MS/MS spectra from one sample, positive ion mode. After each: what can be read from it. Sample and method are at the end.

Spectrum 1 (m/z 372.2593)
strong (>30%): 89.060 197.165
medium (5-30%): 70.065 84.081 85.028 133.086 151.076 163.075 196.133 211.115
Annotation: Likely formula C16H34O8 ([M+NH4]+, ion C16H38NO8+). Likely class: Organooxygen compounds. This scan alone may not settle the call. CE 40.
Structure candidates for C16H34O8 [M+NH4]+, most likely first: CCOCCOCCOCCOCCOCCOCCOCCO: 0.29; other: 0.71
Peaks: m/z 85.028 C4H5O2+; m/z 89.060 C4H9O2+; m/z 133.086 C6H13O3+; m/z 151.076 C9H11O2+; m/z 163.075 C10H11O2+; m/z 196.133 C11H18NO2+

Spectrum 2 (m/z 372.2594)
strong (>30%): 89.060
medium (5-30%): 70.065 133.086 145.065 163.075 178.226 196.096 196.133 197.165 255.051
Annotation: Likely formula C16H34O8 ([M+NH4]+, ion C16H38NO8+). Likely class: Organooxygen compounds. This scan alone may not settle the call. CE 40.
Structure candidates for C16H34O8 [M+NH4]+, most likely first: CCOCCOCCOCCOCCOCCOCCOCCO: 0.29; other: 0.71
Peaks: m/z 89.060 C4H9O2+; m/z 133.086 C6H13O3+; m/z 145.065 C10H9O+; m/z 163.075 C10H11O2+; m/z 196.096 C10H14NO3+; m/z 196.133 C11H18NO2+

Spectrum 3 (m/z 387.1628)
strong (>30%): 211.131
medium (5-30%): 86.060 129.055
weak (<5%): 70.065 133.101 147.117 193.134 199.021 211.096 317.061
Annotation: Likely formula C16H28O9 ([M+Na]+, ion C16H28NaO9+). This scan alone may not settle the call. CE 40.
Peaks: m/z 129.055 C6H9O3+; m/z 211.096 C11H15O4+; m/z 211.131 C10H20NaO3+

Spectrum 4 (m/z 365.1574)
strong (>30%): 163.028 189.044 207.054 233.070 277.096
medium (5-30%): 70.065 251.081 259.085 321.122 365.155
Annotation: The ion is C14H30KO8+. Another ion of the same compound would help confirm this. Much of the strong signal is not assigned to this ion. CE 40.

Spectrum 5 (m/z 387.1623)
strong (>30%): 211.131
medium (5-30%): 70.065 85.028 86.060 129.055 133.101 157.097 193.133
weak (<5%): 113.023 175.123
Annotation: Likely formula C16H28O9 ([M+Na]+, ion C16H28NaO9+). This scan alone may not settle the call. CE 40.
Peaks: m/z 85.028 C4H5O2+; m/z 113.023 C5H5O3+; m/z 129.055 C6H9O3+; m/z 133.101 C10H13+; m/z 211.131 C10H20NaO3+

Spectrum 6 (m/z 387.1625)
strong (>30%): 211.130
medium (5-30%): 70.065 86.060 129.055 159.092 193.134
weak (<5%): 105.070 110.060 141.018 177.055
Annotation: Likely formula C16H28O9 ([M+Na]+, ion C16H28NaO9+). This scan alone may not settle the call. CE 40.
Peaks: m/z 105.070 C8H9+; m/z 129.055 C6H9O3+; m/z 141.018 C6H5O4+; m/z 177.055 C10H9O3+; m/z 211.130 C10H20NaO3+

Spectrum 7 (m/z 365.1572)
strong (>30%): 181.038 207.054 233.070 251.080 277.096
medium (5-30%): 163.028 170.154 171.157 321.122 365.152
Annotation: The ion is C14H30KO8+. Another ion of the same compound would help confirm this. Much of the strong signal is not assigned to this ion. CE 40.

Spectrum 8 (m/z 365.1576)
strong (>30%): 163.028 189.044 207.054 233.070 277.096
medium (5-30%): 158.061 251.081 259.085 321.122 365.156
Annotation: The ion is C14H30KO8+. Another ion of the same compound would help confirm this. Much of the strong signal is not assigned to this ion. CE 40.

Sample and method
Species named by the depositors: Homo sapiens
Title: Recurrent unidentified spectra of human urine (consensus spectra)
